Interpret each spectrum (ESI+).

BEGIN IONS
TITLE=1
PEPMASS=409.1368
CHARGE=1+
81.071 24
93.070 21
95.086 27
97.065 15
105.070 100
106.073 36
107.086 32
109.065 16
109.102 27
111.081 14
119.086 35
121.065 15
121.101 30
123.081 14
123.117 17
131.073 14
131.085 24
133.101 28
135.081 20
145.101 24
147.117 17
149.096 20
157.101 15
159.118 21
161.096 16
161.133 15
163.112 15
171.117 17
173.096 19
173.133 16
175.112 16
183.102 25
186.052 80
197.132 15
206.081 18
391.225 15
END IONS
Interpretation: Best ion formula, uncertain: C21H30BrO3+. Elutes at 10.4 min.
Possible structures for C21H29BrO3 [M+H]+ (probability): 12alpha-Bromo-11beta-hydroxypregn-4-ene-3,20-dione, CC(=O)C1CCC2C3CCC4=CC(=O)CCC4(C)C3C(O)C(Br)C12C, p=38%; none of these, p=62%
Peak formulas, by exact mass: 81.071 C6H9+; 93.070 C7H9+; 95.086 C7H11+; 97.065 C6H9O+; 105.070 C8H9+; 107.086 C8H11+; 109.065 C7H9O+; 109.102 C8H13+; 111.081 C7H11O+; 119.086 C9H11+; 121.065 C8H9O+; 123.117 C9H15+; 131.085 C10H11+; 147.117 C11H15+; 157.101 C12H13+; 161.133 C12H17+; 163.112 C11H15O+; 171.117 C13H15+; 173.133 C13H17+; 175.112 C12H15O+; 183.102 C10H15O3+; 197.132 C15H17+

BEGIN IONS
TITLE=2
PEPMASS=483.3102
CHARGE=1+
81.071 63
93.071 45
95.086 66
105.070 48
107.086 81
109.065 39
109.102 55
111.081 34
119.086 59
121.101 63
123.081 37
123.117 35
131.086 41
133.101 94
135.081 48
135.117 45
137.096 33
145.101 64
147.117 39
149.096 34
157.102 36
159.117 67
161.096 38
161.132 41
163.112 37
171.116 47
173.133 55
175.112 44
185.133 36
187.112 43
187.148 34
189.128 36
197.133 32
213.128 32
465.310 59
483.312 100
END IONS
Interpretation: Best ion formula, uncertain: C30H43O5+. Elutes at 10.4 min.
Peak formulas, by exact mass: 81.071 C6H9+; 93.071 C7H9+; 95.086 C7H11+; 105.070 C8H9+; 107.086 C8H11+; 109.065 C7H9O+; 109.102 C8H13+; 111.081 C7H11O+; 119.086 C9H11+; 123.117 C9H15+; 131.086 C10H11+; 135.117 C10H15+; 137.096 C9H13O+; 147.117 C11H15+; 157.102 C12H13+; 161.132 C12H17+; 163.112 C11H15O+; 171.116 C13H15+; 173.133 C13H17+; 175.112 C12H15O+; 185.133 C14H17+; 187.112 C13H15O+; 187.148 C14H19+; 189.128 C13H17O+; 197.133 C15H17+; 213.128 C15H17O+; 483.312 C30H43O5+ (precursor)

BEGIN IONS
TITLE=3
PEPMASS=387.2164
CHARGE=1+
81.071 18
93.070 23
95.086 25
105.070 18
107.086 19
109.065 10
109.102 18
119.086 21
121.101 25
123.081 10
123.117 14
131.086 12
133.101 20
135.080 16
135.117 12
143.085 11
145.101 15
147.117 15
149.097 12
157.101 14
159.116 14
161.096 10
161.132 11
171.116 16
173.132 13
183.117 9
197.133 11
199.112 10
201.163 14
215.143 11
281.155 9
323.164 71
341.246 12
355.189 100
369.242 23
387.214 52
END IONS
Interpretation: Fragments with one fitting formula: 161.132 C12H17+, 147.117 C11H15+, 135.117 C10H15+, 131.086 C10H11+, 123.117 C9H15+, 119.086 C9H11+, 109.102 C8H13+, 109.065 C7H9O+, 107.086 C8H11+, 105.070 C8H9+, 95.086 C7H11+, 93.070 C7H9+. Elutes at 10.4 min.

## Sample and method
Source given for the study: environmental samples
Mass spectrometer: Q Exactive
Preparation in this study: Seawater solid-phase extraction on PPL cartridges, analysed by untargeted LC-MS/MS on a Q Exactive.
Extract: PPL solid-phase extraction
Material: coastal sea water DOM
Study: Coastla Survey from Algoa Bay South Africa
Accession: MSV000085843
